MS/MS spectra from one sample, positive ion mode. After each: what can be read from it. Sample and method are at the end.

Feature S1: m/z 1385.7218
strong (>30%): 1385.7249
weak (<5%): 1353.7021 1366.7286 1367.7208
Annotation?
Tentative composition C65H101N12O21+. RT 458 s.

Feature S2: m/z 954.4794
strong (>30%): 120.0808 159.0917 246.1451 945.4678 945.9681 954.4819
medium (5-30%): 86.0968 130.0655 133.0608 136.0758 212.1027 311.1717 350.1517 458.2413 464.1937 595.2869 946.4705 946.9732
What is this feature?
Fragments with one fitting formula: 159.0917 C10H11N2+, 130.0655 C9H8N+, 120.0808 C8H10N+, 86.0968 C5H12N+. Possible markers: 159.0917 (tryptophan immonium), 130.0655 (indole methylene), 120.0808 (phenylalanine immonium). RT 450 s.

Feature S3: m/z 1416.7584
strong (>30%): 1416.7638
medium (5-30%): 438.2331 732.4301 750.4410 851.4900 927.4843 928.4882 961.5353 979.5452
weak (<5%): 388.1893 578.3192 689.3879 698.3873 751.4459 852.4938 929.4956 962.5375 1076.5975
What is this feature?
Likely formula C66H105N13O21 ([M+H]+, ion C66H106N13O21+). Estimated probability 0.85. RT 446 s.
Structure candidates, most likely first: CCC(C)C=C(C)C=CC(O)C(C)(O)C(=O)NCC(=O)NC(C(=O)NC(C(=O)NC(C(=O)NC1C(=O)NC(COC)C(=O)NCC(=O)NC(C)C(=O)N(C)C(C(C)O)C(=O)NC(C(OC)c2ccc(O)cc2)C(=O)N2CCCCC2C(=O)OC1C(C)C)C(C)C(C)C(N)=O)C(C)N)C(C)O as [M+H]+ 0.50; papuamide C, CC=C(NC(=O)C(NC(=O)CNC(=O)C(C)(O)C(O)C=CC(C)=CC(C)CC)C(C)O)C(=O)NC(C(=O)NC1C(=O)NC(COC)C(=O)NCC(=O)NC(C)C(=O)N(C)C(C(C)O)C(=O)NC(C(OC)c2ccc(O)cc2)C(=O)N2CCCCC2C(=O)OC1C(C)C)C(C)C(C)C(N)=O as [M+NH4]+ 0.06; CCC(C)C=C(C)C=CC(O)C(C)(O)C(=O)NCC(=O)NC(C(=O)NC(C(=O)NC(C(=O)NC1C(=O)NC(COC)C(=O)NCC(=O)NC(C)C(=O)N(C)C(C(C)O)C(=O)NC(Cc2ccc(O)c(OC)c2)C(=O)N2CCCCC2C(=O)OC1C(C)C)C(C)C(C)C(N)=O)C(C)N)C(C)O as [M+H]+ 0.06; none of these 0.38

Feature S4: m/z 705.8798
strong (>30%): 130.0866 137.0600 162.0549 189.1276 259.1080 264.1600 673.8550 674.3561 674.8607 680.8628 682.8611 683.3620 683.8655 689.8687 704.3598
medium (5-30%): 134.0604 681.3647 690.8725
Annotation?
Mass differences fit CH4O to 673.8550. RT 460 s.

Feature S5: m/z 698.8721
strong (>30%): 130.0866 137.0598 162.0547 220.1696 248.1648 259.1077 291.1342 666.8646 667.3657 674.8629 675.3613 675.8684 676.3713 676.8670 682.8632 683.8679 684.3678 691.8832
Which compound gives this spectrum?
Unknown. RT 458 s.

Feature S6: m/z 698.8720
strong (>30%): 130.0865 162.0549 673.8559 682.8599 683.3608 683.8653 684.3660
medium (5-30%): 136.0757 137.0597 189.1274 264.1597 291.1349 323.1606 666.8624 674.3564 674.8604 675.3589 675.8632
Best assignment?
Unknown. RT 455 s.

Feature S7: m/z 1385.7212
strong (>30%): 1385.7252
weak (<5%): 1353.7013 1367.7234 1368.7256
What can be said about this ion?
Tentative composition C65H101N12O21+. Estimated probability 0.78. RT 459 s.
Peak formulas, by exact mass: 1353.7013: C64H97N12O20+ (loss of CH4O); 1368.7256: C65H100N12O20+•; 1385.7252: precursor

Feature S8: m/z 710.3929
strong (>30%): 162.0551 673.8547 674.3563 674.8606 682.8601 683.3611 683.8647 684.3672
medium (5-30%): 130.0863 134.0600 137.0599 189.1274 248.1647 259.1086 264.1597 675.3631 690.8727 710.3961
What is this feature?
Unknown. RT 459 s.

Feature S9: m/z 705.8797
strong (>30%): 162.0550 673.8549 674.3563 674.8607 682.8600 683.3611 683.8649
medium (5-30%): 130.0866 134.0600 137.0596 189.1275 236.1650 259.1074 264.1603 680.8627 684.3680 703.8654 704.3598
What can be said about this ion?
Mass differences fit CH4O to 673.8549. RT 459 s.

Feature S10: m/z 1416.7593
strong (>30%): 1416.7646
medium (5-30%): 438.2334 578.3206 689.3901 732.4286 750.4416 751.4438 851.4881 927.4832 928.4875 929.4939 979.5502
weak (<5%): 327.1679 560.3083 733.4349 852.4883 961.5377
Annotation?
Likely formula C66H105N13O21 ([M+H]+, ion C66H106N13O21+). RT 445 s.

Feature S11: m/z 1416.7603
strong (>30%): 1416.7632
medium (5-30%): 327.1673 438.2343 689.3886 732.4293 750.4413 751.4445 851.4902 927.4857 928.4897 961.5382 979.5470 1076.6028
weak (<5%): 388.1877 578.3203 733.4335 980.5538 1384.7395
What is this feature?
Tentative composition C66H106N13O21+. Estimated probability 0.86. RT 448 s.
Peak formulas, by exact mass: 1384.7395: C65H102N13O20+ (loss of CH4O); 1416.7632: precursor

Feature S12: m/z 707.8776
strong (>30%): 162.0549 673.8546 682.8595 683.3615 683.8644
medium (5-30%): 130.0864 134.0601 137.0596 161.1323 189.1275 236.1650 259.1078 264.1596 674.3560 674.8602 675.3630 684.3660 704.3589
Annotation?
Fragments with one fitting formula: 161.1323 C12H17+. RT 458 s.

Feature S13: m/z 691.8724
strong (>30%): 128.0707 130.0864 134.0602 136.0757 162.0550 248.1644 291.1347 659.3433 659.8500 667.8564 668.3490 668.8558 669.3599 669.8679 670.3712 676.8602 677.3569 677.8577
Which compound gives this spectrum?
Mass differences fit CH4O to 659.8500. RT 455 s.

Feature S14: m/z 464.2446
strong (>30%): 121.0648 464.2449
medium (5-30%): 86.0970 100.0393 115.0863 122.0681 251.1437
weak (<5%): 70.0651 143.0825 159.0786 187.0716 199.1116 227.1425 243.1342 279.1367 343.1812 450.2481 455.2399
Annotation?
Fragments with one fitting formula: 115.0863 C5H11N2O+, 100.0393 C4H6NO2+, 86.0970 C5H12N+, 70.0651 C4H8N+. Possible markers: 86.0970 (leucine or isoleucine immonium). RT 445 s.

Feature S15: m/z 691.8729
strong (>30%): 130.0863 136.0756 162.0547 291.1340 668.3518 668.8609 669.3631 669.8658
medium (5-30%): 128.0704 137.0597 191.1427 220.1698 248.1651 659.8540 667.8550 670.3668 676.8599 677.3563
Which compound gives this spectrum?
Not annotated. RT 454 s.

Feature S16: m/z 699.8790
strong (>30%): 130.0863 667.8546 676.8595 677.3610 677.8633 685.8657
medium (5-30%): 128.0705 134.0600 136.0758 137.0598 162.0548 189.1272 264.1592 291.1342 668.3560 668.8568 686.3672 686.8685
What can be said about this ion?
Mass differences fit CH4O to 667.8546. RT 445 s.

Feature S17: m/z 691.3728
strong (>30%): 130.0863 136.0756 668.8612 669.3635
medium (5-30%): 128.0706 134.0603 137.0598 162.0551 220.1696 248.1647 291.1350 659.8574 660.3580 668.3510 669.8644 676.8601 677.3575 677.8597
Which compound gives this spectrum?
Not annotated. RT 451 s.

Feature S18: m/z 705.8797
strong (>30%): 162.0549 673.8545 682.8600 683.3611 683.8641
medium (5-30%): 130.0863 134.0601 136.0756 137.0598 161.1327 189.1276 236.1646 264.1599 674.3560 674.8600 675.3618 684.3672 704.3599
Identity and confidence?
Mass differences fit CH4O to 673.8545. Fragments with one fitting formula: 161.1327 C12H17+. RT 457 s.

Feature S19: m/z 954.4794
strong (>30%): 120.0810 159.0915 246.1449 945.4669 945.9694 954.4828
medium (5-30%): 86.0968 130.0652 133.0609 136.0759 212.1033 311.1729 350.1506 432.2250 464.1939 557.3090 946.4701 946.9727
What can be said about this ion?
Fragments with one fitting formula: 159.0915 C10H11N2+, 130.0652 C9H8N+, 120.0810 C8H10N+, 86.0968 C5H12N+. Possible markers: 159.0915 (tryptophan immonium), 130.0652 (indole methylene), 120.0810 (phenylalanine immonium). RT 448 s.

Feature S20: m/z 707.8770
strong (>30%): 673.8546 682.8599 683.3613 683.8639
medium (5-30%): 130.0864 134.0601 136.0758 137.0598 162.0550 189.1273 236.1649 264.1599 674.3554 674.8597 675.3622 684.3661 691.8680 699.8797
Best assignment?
Not annotated. RT 455 s.

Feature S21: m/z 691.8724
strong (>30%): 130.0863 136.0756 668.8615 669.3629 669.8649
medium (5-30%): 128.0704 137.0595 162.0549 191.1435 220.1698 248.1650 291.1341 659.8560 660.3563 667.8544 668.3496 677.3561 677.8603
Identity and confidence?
No confident match or formula. RT 452 s.

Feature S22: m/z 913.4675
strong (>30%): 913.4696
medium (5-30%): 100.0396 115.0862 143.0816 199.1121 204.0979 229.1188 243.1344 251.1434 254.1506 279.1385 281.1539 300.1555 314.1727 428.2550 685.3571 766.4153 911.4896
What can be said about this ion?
Fragments with one fitting formula: 143.0816 C6H11N2O2+, 115.0862 C5H11N2O+, 100.0396 C4H6NO2+. RT 445 s.

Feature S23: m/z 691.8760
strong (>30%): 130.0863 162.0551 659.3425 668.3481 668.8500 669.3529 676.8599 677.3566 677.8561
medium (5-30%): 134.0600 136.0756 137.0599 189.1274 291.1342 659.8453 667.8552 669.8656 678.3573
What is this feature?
No confident match or formula. RT 457 s.

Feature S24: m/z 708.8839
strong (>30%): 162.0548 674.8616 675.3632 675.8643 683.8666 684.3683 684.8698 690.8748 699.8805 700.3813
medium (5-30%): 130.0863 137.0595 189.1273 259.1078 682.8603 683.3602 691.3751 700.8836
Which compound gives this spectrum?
Mass differences fit H2O to 690.8748. RT 451 s.

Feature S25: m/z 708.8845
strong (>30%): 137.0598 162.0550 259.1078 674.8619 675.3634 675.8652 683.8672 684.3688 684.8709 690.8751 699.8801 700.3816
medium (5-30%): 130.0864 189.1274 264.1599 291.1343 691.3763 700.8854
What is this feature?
Mass differences fit H2O to 690.8751. RT 450 s.

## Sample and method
Organism: Corallistidae (sponge)
Setting: Solomon Islands
Material: frozen sponge tissue
Extract: dichloromethane-methanol (1:1)
Method: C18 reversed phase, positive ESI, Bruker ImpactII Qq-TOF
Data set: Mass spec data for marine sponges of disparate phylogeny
Keywords: Marine sponge, Natural products
